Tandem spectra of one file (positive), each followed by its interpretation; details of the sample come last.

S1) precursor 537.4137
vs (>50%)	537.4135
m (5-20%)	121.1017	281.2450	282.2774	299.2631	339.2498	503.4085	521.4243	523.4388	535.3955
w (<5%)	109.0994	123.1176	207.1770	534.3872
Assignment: Best ion formula, uncertain: C30H58NaO6+. A better scan would help confirm this. It comes off at 10.8 min.

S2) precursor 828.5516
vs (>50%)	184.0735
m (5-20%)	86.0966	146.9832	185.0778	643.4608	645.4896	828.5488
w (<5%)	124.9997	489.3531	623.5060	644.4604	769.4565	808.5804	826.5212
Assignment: Best ion formula, uncertain: C48H79NO8P+. Class: Glycerophospholipids. It comes off at 10.8 min.
Peak assignments: 86.0966 = C5H12N+ | 124.9997 = C2H6O4P+ | 184.0735 = C5H15NO4P+ | 645.4896 = C43H65O4+ | 828.5488 = precursor

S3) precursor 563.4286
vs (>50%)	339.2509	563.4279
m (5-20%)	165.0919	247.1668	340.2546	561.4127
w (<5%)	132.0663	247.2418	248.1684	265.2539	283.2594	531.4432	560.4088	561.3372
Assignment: Best ion formula, uncertain: C32H60NaO6+. It comes off at 10.8 min.
Peak assignments: 165.0919 = C10H13O2+ | 247.1668 = C14H24NaO2+ | 265.2539 = C18H33O+ | 339.2509 = C18H36NaO4+ | 563.4279 = precursor

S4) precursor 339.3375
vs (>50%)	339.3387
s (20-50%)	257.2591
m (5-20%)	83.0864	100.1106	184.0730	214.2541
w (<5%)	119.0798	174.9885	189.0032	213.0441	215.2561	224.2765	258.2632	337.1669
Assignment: Best ion formula, uncertain: C21H43N2O+. A better scan would help confirm this. It comes off at 10.8 min.
Peak assignments: 83.0864 = C6H11+ | 214.2541 = C14H32N+ | 257.2591 = C15H33N2O+ (loss of C6H10) | 339.3387 = precursor
Chance of each structure for C21H42N2O [M+H]+: 1-cyclohexyl-3-tetradecylurea, CCCCCCCCCCCCCCNC(=O)NC1CCCCC1, p=27% | other, p=73%

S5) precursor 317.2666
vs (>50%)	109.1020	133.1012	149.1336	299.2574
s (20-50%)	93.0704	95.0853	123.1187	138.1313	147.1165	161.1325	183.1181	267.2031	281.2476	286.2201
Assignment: Precursor loses H2O to 299.2574. Fragments with one fitting formula: 95.0853 C7H11+, 93.0704 C7H9+. It comes off at 10.9 min.

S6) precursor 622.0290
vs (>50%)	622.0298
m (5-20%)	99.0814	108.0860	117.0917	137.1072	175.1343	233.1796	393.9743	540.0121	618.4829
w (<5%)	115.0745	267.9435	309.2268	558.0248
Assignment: Fragments with one fitting formula: 137.1072 C8H13N2+, 117.0917 C6H13O2+. It comes off at 10.9 min.

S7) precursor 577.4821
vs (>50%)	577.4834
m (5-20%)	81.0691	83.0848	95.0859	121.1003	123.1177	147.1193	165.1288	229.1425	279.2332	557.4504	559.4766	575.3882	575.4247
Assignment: Fragments with one fitting formula: 95.0859 C7H11+. It comes off at 10.9 min.

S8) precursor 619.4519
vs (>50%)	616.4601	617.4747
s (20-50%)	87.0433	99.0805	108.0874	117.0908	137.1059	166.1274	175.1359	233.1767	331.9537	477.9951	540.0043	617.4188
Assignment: Fragments with one fitting formula: 117.0908 C6H13O2+, 99.0805 C6H11O+. It comes off at 10.9 min.

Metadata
Source: Homo sapiens
MS platform: maXis 4G
Preparation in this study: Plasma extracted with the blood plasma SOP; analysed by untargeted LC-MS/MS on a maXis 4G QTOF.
Clinical group: healthy
Material: blood plasma
Dataset: Nobel twin study blood plasma
